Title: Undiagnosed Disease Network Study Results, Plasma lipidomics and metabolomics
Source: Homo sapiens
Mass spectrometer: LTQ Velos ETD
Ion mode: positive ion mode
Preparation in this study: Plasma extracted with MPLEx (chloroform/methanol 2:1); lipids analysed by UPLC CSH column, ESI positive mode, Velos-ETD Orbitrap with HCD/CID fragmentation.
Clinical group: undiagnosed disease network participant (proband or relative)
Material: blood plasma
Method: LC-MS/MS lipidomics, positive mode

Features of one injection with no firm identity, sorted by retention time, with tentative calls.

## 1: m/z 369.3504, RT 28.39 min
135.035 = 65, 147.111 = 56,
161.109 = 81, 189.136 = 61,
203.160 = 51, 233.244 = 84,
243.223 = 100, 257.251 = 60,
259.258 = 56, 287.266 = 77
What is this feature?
The ion is C27H45+. A better scan would help confirm this. Much of the strong signal is not assigned to this ion.

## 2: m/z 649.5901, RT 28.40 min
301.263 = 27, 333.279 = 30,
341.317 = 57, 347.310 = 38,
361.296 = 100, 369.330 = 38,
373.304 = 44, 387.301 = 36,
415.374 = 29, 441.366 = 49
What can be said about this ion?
Ion formula probably C45H77O2+. A better scan would help confirm this. Much of the strong signal is not assigned to this ion.

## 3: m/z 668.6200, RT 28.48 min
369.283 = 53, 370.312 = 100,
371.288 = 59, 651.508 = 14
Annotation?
Ion formula probably C41H82NO5+. A better scan would help confirm this. Much of the strong signal is not assigned to this ion.

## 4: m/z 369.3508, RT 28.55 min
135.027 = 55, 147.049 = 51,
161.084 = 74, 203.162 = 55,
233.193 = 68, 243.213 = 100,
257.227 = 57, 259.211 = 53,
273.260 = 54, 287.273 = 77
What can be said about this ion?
The ion is C27H45+. A better scan would help confirm this. Much of the strong signal is not assigned to this ion.

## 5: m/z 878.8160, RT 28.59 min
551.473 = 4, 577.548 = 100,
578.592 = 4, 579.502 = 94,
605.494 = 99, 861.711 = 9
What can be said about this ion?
The ion is C55H108NO6+. A better scan would help confirm this.

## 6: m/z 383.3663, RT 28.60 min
109.101 = 9 = C8H13+, 135.117 = 15 = C10H15+,
147.117 = 19 = C11H15+, 149.133 = 9 = C11H17+,
161.133 = 19 = C12H17+, 175.148 = 9 = C13H19+,
215.180 = 7 = C16H23+, 243.211 = 8 = C18H27+,
257.227 = 7 = C19H29+, 383.367 = 100 = C28H47+ (precursor)
Best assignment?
The ion is C28H47+. Likely class: Steroids and steroid derivatives. (p = 1.00).
Possible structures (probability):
  Campesterol, CC(C)C(C)CCC(C)C1CCC2C3CC=C4CC(O)CCC4(C)C3CCC12C as [M+H-H2O]+ 0.30
  6alpha-hydroxycampestanol, CC(C)C(C)CCC(C)C1CCC2C3CC(O)C4CC(O)CCC4(C)C3CCC12C as [M+H-2H2O]+ 0.04
  none of these 0.66

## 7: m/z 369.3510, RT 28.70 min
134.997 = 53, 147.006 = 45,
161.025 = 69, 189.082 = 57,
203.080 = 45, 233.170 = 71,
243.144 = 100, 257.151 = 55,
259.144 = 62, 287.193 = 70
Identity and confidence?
The ion is C27H45+. A better scan would help confirm this. Much of the strong signal is not assigned to this ion.

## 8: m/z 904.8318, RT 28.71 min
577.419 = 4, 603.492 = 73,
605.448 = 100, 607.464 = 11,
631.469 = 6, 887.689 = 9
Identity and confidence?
Ion formula probably C57H110NO6+. Much of the strong signal is not assigned to this ion.

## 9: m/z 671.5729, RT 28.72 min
147.117 = 4, 161.133 = 5 = C12H17+,
303.230 = 95 = C18H32NaO2+, 369.352 = 15 = C27H45+,
671.575 = 100 = C45H76NaO2+ (precursor)
What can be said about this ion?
Tentatively the lipid CE 18:2 (C45H76O2, [M+Na]+). (p = 0.58)

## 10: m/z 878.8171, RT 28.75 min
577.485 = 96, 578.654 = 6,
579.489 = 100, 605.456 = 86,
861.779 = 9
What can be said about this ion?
Ion formula probably C55H108NO6+. Much of the strong signal is not assigned to this ion.

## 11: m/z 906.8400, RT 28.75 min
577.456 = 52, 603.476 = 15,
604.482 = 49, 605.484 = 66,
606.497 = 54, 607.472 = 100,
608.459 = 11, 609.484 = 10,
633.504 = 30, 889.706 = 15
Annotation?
Ion formula probably C57H110NO6+. The selected precursor is its M+2 isotope peak.

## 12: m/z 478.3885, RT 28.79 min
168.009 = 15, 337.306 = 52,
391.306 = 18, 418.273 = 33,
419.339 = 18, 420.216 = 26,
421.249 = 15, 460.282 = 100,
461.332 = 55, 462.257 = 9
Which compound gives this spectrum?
Ion formula probably C29H52NO4+. Much of the strong signal is not assigned to this ion.

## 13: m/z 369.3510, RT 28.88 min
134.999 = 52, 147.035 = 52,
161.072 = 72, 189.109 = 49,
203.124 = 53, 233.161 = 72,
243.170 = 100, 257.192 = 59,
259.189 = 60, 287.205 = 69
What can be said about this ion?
The ion is C27H45+. A better scan would help confirm this. Much of the strong signal is not assigned to this ion.

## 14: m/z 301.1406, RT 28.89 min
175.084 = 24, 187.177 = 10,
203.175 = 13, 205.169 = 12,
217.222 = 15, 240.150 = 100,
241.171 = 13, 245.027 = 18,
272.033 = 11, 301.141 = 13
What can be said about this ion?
Ion formula probably C16H22NaO4+. A better scan would help confirm this.

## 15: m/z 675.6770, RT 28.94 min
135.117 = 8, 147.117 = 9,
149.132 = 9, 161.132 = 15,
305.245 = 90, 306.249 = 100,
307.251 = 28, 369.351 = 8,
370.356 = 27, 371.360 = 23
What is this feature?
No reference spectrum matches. No confident formula. By mass alone: 147.117 C11H15+, 135.117 C10H15+.

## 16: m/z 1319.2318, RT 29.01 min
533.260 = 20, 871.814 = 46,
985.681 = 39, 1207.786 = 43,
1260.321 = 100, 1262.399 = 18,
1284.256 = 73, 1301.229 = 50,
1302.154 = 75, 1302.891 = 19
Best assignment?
The ion is C90H160NO4+. This ion alone may not settle the call. Much of the strong signal is not assigned to this ion.

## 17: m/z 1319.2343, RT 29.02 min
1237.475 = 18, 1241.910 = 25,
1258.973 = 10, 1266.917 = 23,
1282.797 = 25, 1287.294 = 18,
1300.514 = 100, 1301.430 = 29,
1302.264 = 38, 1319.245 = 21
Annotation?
The ion is C90H160NO4+. This ion alone may not settle the call. Much of the strong signal is not assigned to this ion.

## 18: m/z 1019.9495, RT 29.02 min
95.085 = 11 = C7H11+, 109.101 = 10 = C8H13+,
135.117 = 11 = C10H15+, 147.117 = 14 = C11H15+,
149.133 = 12 = C11H17+, 161.133 = 13 = C12H17+,
175.148 = 8 = C13H19+, 369.352 = 35 = C27H45+,
737.695 = 13 = C54H89+, 1019.952 = 100 = C72H123O2+ (precursor)
What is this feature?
Ion C72H123O2+, likely [M+H]+ of C72H122O2; structure open. A better scan would help confirm this. (p = 0.71).
Possible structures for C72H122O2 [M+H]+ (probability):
  CC(C)CCCC(C)C1CCC2C3CC=C4CC(CCCCCCCCC=CCCCCCCCC(=O)OC5CCC6(C)C(=CCC7C6CCC6(C)C(C(C)CCCC(C)C)CCC76)C5)CCC4(C)C3CCC12C 0.25
  none of these 0.75

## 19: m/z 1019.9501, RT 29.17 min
95.085 = 11 = C7H11+, 109.101 = 11 = C8H13+,
121.101 = 8 = C9H13+, 135.117 = 9 = C10H15+,
147.117 = 13 = C11H15+, 149.132 = 9 = C11H17+,
161.132 = 11 = C12H17+, 369.351 = 35 = C27H45+,
737.700 = 11, 1019.949 = 100 = C72H123O2+ (precursor)
Annotation?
[M+H]+ of C72H122O2; a weak lead is CC(C)CCCC(C)C1CCC2C3CC=C4CC(CCCCCCCCC=CCCCCCCCC(=O)OC5CCC6(C)C(=CCC7C6CCC6(C)C(C(C)CCCC(C)C)CCC76)C5)CCC4(C)C3CCC12C or something close to it. (p = 0.50).
Possible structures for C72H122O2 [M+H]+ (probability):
  CC(C)CCCC(C)C1CCC2C3CC=C4CC(CCCCCCCCC=CCCCCCCCC(=O)OC5CCC6(C)C(=CCC7C6CCC6(C)C(C(C)CCCC(C)C)CCC76)C5)CCC4(C)C3CCC12C 0.40
  none of these 0.60

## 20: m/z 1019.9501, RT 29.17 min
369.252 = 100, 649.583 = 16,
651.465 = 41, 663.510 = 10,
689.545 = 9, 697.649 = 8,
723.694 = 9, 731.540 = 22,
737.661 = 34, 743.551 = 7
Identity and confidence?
Ion formula probably C72H123O2+. A better scan would help confirm this. Much of the strong signal is not assigned to this ion.

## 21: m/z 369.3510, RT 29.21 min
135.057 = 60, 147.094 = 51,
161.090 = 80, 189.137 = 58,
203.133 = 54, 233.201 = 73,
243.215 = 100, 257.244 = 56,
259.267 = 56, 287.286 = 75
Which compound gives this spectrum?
Ion formula probably C27H45+. A better scan would help confirm this. Much of the strong signal is not assigned to this ion.

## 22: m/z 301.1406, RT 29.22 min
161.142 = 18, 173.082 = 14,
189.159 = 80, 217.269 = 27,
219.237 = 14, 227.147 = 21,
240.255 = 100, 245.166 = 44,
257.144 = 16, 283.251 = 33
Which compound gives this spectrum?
Ion formula probably C16H22NaO4+. Much of the strong signal is not assigned to this ion.

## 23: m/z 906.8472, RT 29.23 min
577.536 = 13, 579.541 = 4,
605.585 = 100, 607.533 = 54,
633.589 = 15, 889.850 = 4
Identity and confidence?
The ion is C57H112NO6+.

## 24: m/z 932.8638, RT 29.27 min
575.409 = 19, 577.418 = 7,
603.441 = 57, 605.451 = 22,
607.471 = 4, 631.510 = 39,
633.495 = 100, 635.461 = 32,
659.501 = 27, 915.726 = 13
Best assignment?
Ion formula probably C59H114NO6+. Much of the strong signal is not assigned to this ion.

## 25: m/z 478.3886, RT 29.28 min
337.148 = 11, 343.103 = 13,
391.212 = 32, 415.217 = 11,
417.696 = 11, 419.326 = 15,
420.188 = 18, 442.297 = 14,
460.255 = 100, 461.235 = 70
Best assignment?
Ion formula probably C29H52NO4+. A better scan would help confirm this. Much of the strong signal is not assigned to this ion.

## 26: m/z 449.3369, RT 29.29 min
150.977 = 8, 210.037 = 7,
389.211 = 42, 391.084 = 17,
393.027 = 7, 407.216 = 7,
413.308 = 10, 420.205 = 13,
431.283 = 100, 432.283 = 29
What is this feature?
Ion formula probably C26H45N2O4+. A better scan would help confirm this. Much of the strong signal is not assigned to this ion.

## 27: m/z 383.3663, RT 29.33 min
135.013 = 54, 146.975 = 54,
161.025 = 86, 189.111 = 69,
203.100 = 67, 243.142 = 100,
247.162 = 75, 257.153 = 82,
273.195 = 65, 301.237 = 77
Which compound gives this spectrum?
The ion is C28H47+. A better scan would help confirm this. Much of the strong signal is not assigned to this ion.

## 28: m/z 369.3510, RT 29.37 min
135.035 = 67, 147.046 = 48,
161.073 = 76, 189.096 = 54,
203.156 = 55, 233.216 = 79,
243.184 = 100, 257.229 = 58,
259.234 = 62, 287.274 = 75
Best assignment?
The ion is C27H45+. A better scan would help confirm this. Much of the strong signal is not assigned to this ion.

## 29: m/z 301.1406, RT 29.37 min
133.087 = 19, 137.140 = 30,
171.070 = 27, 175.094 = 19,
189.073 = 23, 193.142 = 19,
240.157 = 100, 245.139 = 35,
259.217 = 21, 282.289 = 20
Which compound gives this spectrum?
Ion formula probably C16H22NaO4+. A better scan would help confirm this. Much of the strong signal is not assigned to this ion.

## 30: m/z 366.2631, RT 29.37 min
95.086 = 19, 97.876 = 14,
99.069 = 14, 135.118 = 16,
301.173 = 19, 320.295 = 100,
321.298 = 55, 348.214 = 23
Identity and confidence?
Ion formula probably C21H36NO4+. A better scan would help confirm this.
